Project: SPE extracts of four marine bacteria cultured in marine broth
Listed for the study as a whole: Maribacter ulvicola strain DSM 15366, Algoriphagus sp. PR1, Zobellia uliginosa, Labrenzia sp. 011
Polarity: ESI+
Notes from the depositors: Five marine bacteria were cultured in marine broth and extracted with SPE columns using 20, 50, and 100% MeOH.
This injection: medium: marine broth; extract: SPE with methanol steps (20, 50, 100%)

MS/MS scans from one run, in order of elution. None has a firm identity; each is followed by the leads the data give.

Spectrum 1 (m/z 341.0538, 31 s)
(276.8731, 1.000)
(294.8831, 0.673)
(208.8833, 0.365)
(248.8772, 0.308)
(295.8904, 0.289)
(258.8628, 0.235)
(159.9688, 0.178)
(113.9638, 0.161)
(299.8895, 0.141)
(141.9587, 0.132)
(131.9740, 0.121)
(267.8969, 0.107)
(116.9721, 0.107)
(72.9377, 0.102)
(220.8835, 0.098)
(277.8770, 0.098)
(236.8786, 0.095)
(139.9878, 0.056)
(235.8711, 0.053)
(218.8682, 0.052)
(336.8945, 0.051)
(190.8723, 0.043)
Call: Likely inorganic or metal-containing ion. Confidence 0.65.

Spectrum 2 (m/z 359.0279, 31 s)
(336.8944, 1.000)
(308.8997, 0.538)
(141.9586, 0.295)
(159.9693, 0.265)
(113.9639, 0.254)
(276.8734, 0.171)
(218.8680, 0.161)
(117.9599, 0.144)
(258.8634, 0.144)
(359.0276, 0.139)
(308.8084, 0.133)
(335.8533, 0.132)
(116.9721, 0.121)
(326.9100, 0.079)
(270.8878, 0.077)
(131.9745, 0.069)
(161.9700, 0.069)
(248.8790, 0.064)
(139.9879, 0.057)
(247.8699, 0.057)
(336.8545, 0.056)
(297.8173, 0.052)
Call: Likely inorganic or metal-containing ion. Confidence 0.65.

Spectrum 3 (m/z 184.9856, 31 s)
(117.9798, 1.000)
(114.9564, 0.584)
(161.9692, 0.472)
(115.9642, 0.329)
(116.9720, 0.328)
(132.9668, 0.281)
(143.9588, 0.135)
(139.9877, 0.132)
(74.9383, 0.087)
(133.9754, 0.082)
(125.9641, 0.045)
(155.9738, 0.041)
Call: Likely inorganic or metal-containing ion. Confidence 0.80.
